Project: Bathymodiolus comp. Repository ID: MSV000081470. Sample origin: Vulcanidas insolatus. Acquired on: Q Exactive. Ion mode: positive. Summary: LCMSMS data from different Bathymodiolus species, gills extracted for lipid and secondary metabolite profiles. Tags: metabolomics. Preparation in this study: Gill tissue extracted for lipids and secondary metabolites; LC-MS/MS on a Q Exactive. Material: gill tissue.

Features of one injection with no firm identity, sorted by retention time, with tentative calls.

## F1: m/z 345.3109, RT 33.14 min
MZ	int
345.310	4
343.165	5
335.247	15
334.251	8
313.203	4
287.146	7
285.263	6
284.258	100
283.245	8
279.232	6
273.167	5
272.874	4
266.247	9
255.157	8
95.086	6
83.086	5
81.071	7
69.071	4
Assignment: Low-mass fragments fit 95.086 C7H11+, 83.086 C6H11+, 81.071 C6H9+. Tentative formulas, best first: C19H41N2O3+ (41% of fragment height).

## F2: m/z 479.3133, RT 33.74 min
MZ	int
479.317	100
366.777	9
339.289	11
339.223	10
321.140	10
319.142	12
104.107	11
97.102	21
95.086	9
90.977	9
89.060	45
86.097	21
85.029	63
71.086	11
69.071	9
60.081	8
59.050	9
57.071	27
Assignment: Low-mass fragments fit 104.107 C5H14NO+, 97.102 C7H13+, 95.086 C7H11+, 89.060 C4H9O2+, 86.097 C5H12N+, 85.029 C4H5O2+, 69.071 C5H9+, 60.081 C3H10N+.

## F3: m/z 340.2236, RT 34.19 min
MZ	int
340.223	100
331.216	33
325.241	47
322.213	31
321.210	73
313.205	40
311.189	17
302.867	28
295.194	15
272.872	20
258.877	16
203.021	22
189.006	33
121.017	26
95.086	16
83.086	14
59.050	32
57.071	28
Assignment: Low-mass fragments fit 95.086 C7H11+, 83.086 C6H11+.

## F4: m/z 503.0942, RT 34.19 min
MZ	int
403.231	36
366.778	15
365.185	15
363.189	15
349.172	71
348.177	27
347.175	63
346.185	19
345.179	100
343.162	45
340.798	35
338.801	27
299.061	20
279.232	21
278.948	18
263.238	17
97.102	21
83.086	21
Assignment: Low-mass fragments fit 97.102 C7H13+, 83.086 C6H11+.

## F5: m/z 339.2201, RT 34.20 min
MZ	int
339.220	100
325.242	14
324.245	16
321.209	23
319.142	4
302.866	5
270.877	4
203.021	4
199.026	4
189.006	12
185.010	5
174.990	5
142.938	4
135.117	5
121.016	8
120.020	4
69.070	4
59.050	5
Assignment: Low-mass fragments fit 135.117 C10H15+, 69.070 C5H9+, 59.050 C3H7O+.

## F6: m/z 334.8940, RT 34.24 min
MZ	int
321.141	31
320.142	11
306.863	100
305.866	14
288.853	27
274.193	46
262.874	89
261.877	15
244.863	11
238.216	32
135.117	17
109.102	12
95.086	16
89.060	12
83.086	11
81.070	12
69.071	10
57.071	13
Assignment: Losses from the precursor: C2H4 to 306.863, C2H6O to 288.853. Low-mass fragments fit 109.102 C8H13+, 95.086 C7H11+, 89.060 C4H9O2+, 83.086 C6H11+, 81.070 C6H9+, 69.071 C5H9+.

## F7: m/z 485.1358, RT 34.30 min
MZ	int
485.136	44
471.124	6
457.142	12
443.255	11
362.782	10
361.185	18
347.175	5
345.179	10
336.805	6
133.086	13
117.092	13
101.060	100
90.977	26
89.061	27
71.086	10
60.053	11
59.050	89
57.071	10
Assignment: Losses from the precursor: CO to 457.142. Low-mass fragments fit 133.086 C6H13O3+, 117.092 C6H13O2+, 101.060 C5H9O2+.

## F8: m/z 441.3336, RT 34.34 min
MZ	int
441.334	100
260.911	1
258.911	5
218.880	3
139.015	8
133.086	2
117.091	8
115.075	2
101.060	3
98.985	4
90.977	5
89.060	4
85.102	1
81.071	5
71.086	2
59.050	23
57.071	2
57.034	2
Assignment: Low-mass fragments fit 133.086 C6H13O3+, 117.091 C6H13O2+, 115.075 C6H11O2+, 101.060 C5H9O2+, 89.060 C4H9O2+, 81.071 C6H9+, 71.086 C5H11+, 57.071 C4H9+.

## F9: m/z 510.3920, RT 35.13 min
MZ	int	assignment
510.392	6	precursor
184.073	17	C5H15NO4P+
125.000	4
104.107	100	C5H14NO+
90.977	5
86.097	7	C5H12N+
60.082	3
59.050	6	C3H7O+
Assignment: C26H57NO6P+; most likely C26H56NO6P as [M+H]+. No structure assigned.

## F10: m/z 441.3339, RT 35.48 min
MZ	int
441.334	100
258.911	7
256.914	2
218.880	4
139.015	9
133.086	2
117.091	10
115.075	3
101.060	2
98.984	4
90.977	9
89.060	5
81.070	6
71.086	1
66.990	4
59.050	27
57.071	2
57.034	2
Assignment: Low-mass fragments fit 133.086 C6H13O3+, 117.091 C6H13O2+, 115.075 C6H11O2+, 101.060 C5H9O2+, 89.060 C4H9O2+, 81.070 C6H9+, 57.071 C4H9+, 57.034 C3H5O+.

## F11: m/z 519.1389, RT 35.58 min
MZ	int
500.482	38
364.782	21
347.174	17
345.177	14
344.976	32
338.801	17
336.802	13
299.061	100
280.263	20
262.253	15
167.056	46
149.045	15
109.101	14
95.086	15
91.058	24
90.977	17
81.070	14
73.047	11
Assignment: Reads as metal adduct ion.

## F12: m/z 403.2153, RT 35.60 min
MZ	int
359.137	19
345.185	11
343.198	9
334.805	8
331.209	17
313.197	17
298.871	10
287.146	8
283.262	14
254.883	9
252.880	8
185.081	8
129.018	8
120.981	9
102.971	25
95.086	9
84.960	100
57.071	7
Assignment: Low-mass fragments fit 95.086 C7H11+.

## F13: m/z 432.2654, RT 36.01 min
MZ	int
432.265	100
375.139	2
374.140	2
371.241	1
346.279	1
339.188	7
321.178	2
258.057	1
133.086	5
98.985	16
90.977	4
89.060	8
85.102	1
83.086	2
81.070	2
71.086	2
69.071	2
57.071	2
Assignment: Low-mass fragments fit 89.060 C4H9O2+, 85.102 C6H13+, 83.086 C6H11+, 81.070 C6H9+, 71.086 C5H11+, 69.071 C5H9+, 57.071 C4H9+.

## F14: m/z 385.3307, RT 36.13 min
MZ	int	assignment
367.320	83
319.142	40
293.284	100
275.273	69
149.132	50	C11H17+
135.117	90	C10H15+
121.101	97	C9H13+
111.117	43	C8H15+
109.101	64	C8H13+
97.102	96	C7H13+
95.086	96	C7H11+
83.086	94	C6H11+
81.070	81	C6H9+
71.086	43	C5H11+
69.071	69	C5H9+
67.055	41	C5H7+
59.050	60	C3H7O+
57.071	60	C4H9+
Assignment: Ion formula C23H45O4+; adduct and structure open.

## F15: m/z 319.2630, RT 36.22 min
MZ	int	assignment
319.263	100	precursor
304.864	32
290.840	51
287.237	54
269.226	43	C20H29+
260.875	37
245.226	38	C18H29+
235.169	22	C15H23O2+
203.179	34	C15H23+
177.164	23	C13H21+
135.117	36	C10H15+
133.101	22	C10H13+
121.101	61	C9H13+
107.086	25	C8H11+
95.086	39	C7H11+
93.070	31	C7H9+
81.070	36	C6H9+
67.055	26	C5H7+
Assignment: A weak lead: FA 20:4 methyl ester, C21H34O2, [M+H]+.

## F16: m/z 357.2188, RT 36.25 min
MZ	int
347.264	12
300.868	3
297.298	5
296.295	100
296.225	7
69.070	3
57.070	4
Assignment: Ion formula probably C21H34KO2+. This ion alone may not settle the call. Much of the strong signal is not assigned to this ion.

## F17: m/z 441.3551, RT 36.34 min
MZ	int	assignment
441.355	100	precursor
260.910	2
258.912	5
256.914	2
220.879	1
218.881	4
139.016	8
133.086	3
117.091	9	C6H13O2+
101.060	2	C5H9O2+
98.985	6
90.977	6
89.060	4
81.071	5	C6H9+
71.086	2	C5H11+
59.050	22	C3H7O+
57.071	2	C4H9+
57.034	2	C3H5O+
Assignment: C24H50NaO5+; most likely C24H50O5 as [M+Na]+. No structure assigned. Class: Organooxygen compounds. This ion alone may not settle the call.

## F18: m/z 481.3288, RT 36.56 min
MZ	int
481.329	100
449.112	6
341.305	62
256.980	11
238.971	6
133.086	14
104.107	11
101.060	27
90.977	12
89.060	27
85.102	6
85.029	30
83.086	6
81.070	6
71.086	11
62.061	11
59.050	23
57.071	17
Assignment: Low-mass fragments fit 133.086 C6H13O3+, 104.107 C5H14NO+, 101.060 C5H9O2+, 89.060 C4H9O2+, 85.102 C6H13+, 85.029 C4H5O2+, 83.086 C6H11+, 81.070 C6H9+, 71.086 C5H11+, 62.061 C2H8NO+, 57.071 C4H9+.

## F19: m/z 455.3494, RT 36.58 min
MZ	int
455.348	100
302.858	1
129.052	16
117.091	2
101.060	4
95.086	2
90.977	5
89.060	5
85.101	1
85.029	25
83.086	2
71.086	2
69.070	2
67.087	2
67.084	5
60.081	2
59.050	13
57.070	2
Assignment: Low-mass fragments fit 117.091 C6H13O2+, 101.060 C5H9O2+, 95.086 C7H11+, 89.060 C4H9O2+, 85.101 C6H13+, 85.029 C4H5O2+, 83.086 C6H11+, 71.086 C5H11+, 69.070 C5H9+, 60.081 C3H10N+, 57.070 C4H9+.

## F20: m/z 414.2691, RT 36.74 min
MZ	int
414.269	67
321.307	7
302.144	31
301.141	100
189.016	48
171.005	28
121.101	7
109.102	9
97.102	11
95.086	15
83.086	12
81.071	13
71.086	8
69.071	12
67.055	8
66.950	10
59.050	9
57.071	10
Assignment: [M+Na]+ of C24H38O4; probably Dioctyl Phthalate, CCCCCCCCOC(=O)c1ccccc1C(=O)OCCCCCCCC or a near isomer. What was isolated is the M+1 isotope of that ion.

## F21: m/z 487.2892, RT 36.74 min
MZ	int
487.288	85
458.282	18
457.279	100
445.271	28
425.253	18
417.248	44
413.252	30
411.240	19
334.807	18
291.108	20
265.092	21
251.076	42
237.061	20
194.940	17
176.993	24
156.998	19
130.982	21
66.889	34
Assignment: Losses from the precursor: CH2O to 457.279.

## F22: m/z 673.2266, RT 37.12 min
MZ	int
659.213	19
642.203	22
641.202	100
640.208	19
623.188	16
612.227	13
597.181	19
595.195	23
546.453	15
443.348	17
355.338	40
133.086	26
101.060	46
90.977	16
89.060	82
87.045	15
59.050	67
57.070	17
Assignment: Losses from the precursor: CH4O to 641.202. Low-mass fragments fit 133.086 C6H13O3+, 101.060 C5H9O2+, 89.060 C4H9O2+, 87.045 C4H7O2+, 57.070 C4H9+.

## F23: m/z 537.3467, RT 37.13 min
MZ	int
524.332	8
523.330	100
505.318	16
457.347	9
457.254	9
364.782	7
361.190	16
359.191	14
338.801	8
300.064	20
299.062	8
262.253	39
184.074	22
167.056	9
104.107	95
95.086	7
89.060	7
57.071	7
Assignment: Low-mass fragments fit 104.107 C5H14NO+, 95.086 C7H11+, 89.060 C4H9O2+.

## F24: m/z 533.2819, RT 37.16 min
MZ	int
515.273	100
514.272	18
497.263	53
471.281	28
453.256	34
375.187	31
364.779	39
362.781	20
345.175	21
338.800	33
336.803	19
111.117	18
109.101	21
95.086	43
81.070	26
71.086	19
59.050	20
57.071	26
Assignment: Losses from the precursor: H2O to 515.273, 2 H2O to 497.263. Low-mass fragments fit 111.117 C8H15+, 109.101 C8H13+, 95.086 C7H11+, 81.070 C6H9+, 71.086 C5H11+, 59.050 C3H7O+, 57.071 C4H9+. Tentative formulas, best first: C23H41N4O10+ (73% of fragment height).

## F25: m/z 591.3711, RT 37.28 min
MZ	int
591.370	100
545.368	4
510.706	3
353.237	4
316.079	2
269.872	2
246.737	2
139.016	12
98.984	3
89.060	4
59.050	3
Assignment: Losses from the precursor: CH2O2 to 545.368. Low-mass fragments fit 89.060 C4H9O2+, 59.050 C3H7O+.
